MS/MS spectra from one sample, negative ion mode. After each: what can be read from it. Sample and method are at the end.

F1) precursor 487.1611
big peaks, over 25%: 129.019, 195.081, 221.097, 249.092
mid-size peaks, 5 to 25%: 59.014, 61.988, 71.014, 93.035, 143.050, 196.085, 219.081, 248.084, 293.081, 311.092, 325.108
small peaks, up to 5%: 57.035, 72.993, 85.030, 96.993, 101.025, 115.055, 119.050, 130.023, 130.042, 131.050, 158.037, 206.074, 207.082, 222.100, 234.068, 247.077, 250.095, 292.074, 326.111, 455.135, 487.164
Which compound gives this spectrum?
Best ion formula, uncertain: C25H27O10-. CE 27.5.
Annotated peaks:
487.164: C25H27O10- precursor
325.108: C19H17O5-
311.092: C18H15O5-
249.092: C17H13O2-
221.097: C16H13O-
219.081: C16H11O-
195.081: C14H11O-
143.050: C10H7O-
129.019: C5H5O4-
93.035: C6H5O-
85.030: C4H5O2-
71.014: C3H3O2-
59.014: C2H3O2-

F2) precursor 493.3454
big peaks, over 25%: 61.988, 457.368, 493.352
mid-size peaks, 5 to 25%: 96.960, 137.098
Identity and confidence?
Best ion formula, uncertain: C30H50ClO3-. CE 27.5.
Annotated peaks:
493.352: C30H50ClO3- precursor
457.368: C30H49O3- (HCl lost)
137.098: C9H13O-

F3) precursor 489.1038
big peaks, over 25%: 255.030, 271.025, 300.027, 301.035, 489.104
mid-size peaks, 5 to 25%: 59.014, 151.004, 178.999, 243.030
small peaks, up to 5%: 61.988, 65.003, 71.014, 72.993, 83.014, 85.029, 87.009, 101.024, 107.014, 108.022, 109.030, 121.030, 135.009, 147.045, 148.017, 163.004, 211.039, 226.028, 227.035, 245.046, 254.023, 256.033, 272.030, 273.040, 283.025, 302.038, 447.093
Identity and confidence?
[M-H]- of C23H22O12; a weak lead is CC(=O)OC1C(C)OC(Oc2c(-c3ccc(O)c(O)c3)oc3cc(O)cc(O)c3c2=O)C(O)C1O or something close to it. CE 27.5.
Annotated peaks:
489.104: C23H21O12- precursor
300.027: C15H8O7-•
243.030: C13H7O5-
59.014: C2H3O2-

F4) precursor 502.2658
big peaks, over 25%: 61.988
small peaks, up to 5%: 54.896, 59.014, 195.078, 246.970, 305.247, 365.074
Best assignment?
Best ion formula, uncertain: C24H40NO10-. CE 27.5.

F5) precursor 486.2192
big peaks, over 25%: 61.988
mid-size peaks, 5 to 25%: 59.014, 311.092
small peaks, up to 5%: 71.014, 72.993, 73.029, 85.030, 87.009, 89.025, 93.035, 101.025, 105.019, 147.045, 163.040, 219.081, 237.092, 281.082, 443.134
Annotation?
By mass alone: 59.014 C2H3O2-. No formula scored well. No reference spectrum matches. CE 27.5.

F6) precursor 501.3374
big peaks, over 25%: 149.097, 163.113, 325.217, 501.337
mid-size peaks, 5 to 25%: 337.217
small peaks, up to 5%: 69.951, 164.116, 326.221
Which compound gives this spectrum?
[M-H]- of C34H46O3; a weak lead is Cc1cc(Cc2cc(C(C)(C)C)cc(Cc3cc(C)cc(C(C)(C)C)c3O)c2O)c(O)c(C(C)(C)C)c1 or something close to it. Likely class: Benzene and substituted derivatives. CE 27.5.
Annotated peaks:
501.337: C34H45O3- precursor
337.217: C23H29O2-
163.113: C11H15O-
149.097: C10H13O-
Candidates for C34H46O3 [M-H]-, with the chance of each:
Cc1cc(Cc2cc(C(C)(C)C)cc(Cc3cc(C)cc(C(C)(C)C)c3O)c2O)c(O)c(C(C)(C)C)c1: 0.42
Cc1cc(C(C)(C)C)cc(Cc2cc(C(C)(C)C)cc(Cc3cc(C(C)(C)C)cc(C)c3O)c2O)c1O: 0.29
Cc1cc(Cc2ccc(C(C)(C)C)c(Cc3cc(C)cc(C(C)(C)C)c3O)c2O)c(O)c(C(C)(C)C)c1: 0.04
other: 0.25

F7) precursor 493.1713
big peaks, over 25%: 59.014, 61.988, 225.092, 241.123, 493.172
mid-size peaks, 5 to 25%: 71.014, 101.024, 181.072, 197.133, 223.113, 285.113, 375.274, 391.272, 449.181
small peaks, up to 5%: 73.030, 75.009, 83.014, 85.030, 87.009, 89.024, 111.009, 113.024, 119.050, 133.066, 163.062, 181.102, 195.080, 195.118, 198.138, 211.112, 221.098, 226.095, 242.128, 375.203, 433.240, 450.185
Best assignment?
Losses from the precursor: CO2 to 449.181. By mass alone: 101.024 C4H5O3-, 71.014 C3H3O2-, 59.014 C2H3O2-. No formula scored well. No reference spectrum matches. CE 27.5.

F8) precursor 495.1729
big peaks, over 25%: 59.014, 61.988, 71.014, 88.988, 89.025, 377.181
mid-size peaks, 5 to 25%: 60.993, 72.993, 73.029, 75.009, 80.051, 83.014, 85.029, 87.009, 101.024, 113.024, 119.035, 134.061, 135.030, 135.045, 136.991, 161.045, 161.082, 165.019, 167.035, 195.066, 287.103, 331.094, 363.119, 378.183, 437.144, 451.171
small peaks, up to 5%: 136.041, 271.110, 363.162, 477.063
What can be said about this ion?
Best ion formula, uncertain: C20H31O14-. CE 27.5.
Annotated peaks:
195.066: C10H11O4-
167.035: C8H7O4-
161.082: C7H13O4-
135.045: C8H7O2-
135.030: C4H7O5-
119.035: C4H7O4-
113.024: C5H5O3-
101.024: C4H5O3-
89.025: C3H5O3-
88.988: C2HO4-
87.009: C3H3O3-
85.029: C4H5O2-
83.014: C4H3O2-
75.009: C2H3O3-
73.029: C3H5O2-
72.993: C2HO3-
71.014: C3H3O2-
60.993: CHO3-
59.014: C2H3O2-

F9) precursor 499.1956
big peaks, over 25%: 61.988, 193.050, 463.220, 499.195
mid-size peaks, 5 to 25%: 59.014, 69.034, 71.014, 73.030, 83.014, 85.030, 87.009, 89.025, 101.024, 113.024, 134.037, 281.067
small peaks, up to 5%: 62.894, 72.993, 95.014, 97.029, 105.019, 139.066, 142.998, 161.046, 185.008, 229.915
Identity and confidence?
Losses from the precursor: HCl to 463.220. By mass alone: 113.024 C5H5O3-, 101.024 C4H5O3-, 89.025 C3H5O3-, 87.009 C3H3O3-, 85.030 C4H5O2-, 83.014 C4H3O2-, 73.030 C3H5O2-, 71.014 C3H3O2-, 69.034 C4H5O-, 59.014 C2H3O2-. No formula scored well. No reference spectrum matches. CE 27.5.

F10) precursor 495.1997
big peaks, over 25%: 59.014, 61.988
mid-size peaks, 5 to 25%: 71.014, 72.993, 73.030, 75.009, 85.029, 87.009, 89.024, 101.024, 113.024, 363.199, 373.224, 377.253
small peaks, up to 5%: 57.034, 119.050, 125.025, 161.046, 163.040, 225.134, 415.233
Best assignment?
By mass alone: 113.024 C5H5O3-, 101.024 C4H5O3-, 89.024 C3H5O3-, 87.009 C3H3O3-, 85.029 C4H5O2-, 75.009 C2H3O3-, 73.030 C3H5O2-, 72.993 C2HO3-, 71.014 C3H3O2-, 59.014 C2H3O2-. Candidate ion formulas, none certain: C23H31N2O10- 0.18. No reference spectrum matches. CE 27.5.

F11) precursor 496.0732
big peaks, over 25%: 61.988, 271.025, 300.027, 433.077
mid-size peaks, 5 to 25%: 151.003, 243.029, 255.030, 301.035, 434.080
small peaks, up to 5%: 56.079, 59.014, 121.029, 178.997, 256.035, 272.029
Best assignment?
No formula scored well. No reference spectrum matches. CE 27.5.

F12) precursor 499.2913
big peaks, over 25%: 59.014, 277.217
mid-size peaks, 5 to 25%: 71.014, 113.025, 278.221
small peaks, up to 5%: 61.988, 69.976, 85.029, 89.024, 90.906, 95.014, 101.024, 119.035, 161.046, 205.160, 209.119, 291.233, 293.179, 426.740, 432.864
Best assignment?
Best ion formula, uncertain: C26H43O9-. CE 27.5.
Annotated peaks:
277.217: C18H29O2-
113.025: C5H5O3-
71.014: C3H3O2-
59.014: C2H3O2-

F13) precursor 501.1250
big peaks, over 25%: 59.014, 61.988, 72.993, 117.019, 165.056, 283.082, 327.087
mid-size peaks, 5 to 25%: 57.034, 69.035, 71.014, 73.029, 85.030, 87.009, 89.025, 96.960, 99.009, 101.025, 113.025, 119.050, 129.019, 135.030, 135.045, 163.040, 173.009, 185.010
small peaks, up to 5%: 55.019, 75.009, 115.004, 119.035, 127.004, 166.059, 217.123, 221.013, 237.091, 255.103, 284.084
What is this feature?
Best ion formula, uncertain: C21H25O14-. CE 27.5.
Annotated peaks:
327.087: C18H15O6-
185.010: C7H5O6-
173.009: C6H5O6-
165.056: C9H9O3-
163.040: C9H7O3-
135.045: C8H7O2-
135.030: C4H7O5-
129.019: C5H5O4-
127.004: C5H3O4-
119.050: C8H7O-
117.019: C4H5O4-
113.025: C5H5O3-
101.025: C4H5O3-
99.009: C4H3O3-
89.025: C3H5O3-
87.009: C3H3O3-
85.030: C4H5O2-
73.029: C3H5O2-
72.993: C2HO3-
71.014: C3H3O2-
69.035: C4H5O-
59.014: C2H3O2-
57.034: C3H5O-

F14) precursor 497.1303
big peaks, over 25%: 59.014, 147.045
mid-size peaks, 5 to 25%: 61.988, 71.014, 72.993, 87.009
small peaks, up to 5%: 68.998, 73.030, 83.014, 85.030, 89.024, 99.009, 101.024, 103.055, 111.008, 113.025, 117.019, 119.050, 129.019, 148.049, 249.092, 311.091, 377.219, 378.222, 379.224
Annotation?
Best ion formula, uncertain: C22H25O13-. CE 27.5.
Annotated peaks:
147.045: C9H7O2-
101.024: C4H5O3-
87.009: C3H3O3-
72.993: C2HO3-
71.014: C3H3O2-
59.014: C2H3O2-

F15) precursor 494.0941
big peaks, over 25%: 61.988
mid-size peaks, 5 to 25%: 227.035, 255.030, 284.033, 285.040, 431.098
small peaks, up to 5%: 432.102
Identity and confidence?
No formula scored well. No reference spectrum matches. CE 27.5.

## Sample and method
Study organism: Euonymus alatus
MS platform: Q Exactive
Project: Reference metabolome of Euonymus alatus, several tissues, redundant spectra removed
